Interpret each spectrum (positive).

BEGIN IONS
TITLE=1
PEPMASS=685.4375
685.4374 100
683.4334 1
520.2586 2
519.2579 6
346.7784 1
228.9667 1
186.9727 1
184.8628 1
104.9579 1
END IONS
Ion formula probably C42H63NaO4P+. This ion alone may not settle the call. Eluted at 7.3 min.

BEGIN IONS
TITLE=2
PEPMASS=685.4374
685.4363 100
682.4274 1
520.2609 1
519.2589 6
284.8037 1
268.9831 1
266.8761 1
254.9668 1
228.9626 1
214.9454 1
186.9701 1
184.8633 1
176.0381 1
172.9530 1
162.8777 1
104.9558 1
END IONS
Ion formula probably C42H63NaO4P+. This ion alone may not settle the call. Eluted at 7.2 min.

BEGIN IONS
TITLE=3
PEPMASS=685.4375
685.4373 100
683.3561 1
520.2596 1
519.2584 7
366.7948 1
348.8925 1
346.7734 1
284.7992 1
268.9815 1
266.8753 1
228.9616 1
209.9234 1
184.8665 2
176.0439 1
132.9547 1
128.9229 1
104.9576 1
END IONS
Ion formula probably C42H63NaO4P+. This ion alone may not settle the call. Eluted at 7.2 min.

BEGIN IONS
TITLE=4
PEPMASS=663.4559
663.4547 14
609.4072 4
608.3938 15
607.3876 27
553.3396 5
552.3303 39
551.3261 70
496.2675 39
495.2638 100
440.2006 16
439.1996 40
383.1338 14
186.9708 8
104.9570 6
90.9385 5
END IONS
Ion formula probably C42H64O4P+. This spectrum alone may not be enough to confirm it. Eluted at 8.5 min.

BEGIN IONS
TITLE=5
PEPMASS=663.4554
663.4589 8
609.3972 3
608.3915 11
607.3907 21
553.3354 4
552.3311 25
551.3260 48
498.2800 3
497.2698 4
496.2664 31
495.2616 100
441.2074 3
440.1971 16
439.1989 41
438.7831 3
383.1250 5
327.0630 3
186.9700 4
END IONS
Mass differences fit C4H8 to 607.3907. Ion formula probably C42H64O4P+. This spectrum alone may not be enough to confirm it. Eluted at 8.4 min.

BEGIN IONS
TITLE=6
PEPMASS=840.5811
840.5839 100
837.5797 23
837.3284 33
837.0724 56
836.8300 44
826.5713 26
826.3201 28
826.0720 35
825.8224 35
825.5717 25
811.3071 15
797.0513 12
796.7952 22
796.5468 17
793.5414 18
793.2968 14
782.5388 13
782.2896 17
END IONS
No formula scored well. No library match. Eluted at 7.4 min.

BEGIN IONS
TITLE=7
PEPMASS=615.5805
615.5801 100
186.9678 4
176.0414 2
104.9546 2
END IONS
Reads as inorganic or metal-containing ion. This scan alone may not settle the call. Eluted at 8.8 min.

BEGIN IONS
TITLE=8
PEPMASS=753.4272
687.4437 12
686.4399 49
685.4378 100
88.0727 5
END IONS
Tentative formulas, best first: C40H67O9P2+ 0.12. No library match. Eluted at 8.3 min.

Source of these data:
MS platform: impact HD
Run type: pooled QC
Title: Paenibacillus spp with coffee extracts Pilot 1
